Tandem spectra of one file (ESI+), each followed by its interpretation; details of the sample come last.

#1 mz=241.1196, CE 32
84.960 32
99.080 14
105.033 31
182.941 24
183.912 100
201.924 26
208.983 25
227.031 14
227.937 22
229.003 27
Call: By mass alone: 99.080 C6H11O+. Formula: undetermined. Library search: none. The spectrum may be mixed. Eluted at 12.5 min.

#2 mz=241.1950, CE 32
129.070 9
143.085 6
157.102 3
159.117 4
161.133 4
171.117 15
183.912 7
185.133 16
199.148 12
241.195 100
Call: Best ion formula, uncertain: C18H25+. The spectrum may be mixed. Eluted at 12.5 min.
Annotated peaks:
  129.070 C10H9+
  143.085 C11H11+ (loss of C7H14)
  157.102 C12H13+ (loss of C6H12)
  159.117 C12H15+ (loss of C6H10)
  161.133 C12H17+ (loss of C6H8)
  171.117 C13H15+ (loss of C5H10)
  185.133 C14H17+ (loss of C4H8)
  199.148 C15H19+ (loss of C3H6)
  241.195 precursor

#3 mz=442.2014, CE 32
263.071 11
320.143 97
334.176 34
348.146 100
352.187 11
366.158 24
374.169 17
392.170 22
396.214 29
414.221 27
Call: Formula: undetermined. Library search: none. Eluted at 12.5 min.

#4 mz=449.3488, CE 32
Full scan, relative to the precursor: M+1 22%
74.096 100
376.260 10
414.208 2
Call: Formula candidates: C25H45N4O3+ (76% of fragment height). Top candidate: [M+H]+ of C25H44N4O3. Assuming C25H45N4O3+: main product ions: 376.260 C21H34N3O3+, 74.096 C4H12N+. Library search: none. Eluted at 12.5 min.

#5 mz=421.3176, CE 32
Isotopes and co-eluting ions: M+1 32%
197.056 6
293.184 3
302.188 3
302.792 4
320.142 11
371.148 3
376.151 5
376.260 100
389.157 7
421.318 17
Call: Losses from the precursor: C2H7N to 376.260. Formula candidates: C23H41N4O3+ (39% of fragment height). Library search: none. Eluted at 12.5 min.

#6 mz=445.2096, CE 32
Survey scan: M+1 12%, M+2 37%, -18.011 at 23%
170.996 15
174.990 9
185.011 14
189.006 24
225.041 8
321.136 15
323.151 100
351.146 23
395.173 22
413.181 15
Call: Formula candidates: C21H34ClN2O6+ (81% of fragment height). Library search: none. Eluted at 12.5 min.

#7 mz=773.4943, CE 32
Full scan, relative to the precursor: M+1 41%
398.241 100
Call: Tentatively CC(C)(C)C(=O)Nc1cc(NC(=O)C(C)(C)C)cc(NC(=O)C(C)(C)C)c1 (C21H33N3O3, [2M+Na]+). This ion alone may not settle the call. Eluted at 12.5 min.

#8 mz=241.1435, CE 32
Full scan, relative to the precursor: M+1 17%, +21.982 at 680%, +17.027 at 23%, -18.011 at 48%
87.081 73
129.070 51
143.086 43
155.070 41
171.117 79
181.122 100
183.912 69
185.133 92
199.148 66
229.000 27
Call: Losses from the precursor: C2H4O2 to 181.122. By mass alone: 87.081 C5H11O+. Formula: undetermined. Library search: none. Eluted at 12.5 min.

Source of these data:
Mass spectrometer: Thermo Q Exactive HF-X Orbitrap
Run details: run type: pooled QC; chromatography: Reversed phase; Acquity UPLC HSS T3 C18 (100 x 2.1mm, 1.8um); material: Seminal plasma
Study: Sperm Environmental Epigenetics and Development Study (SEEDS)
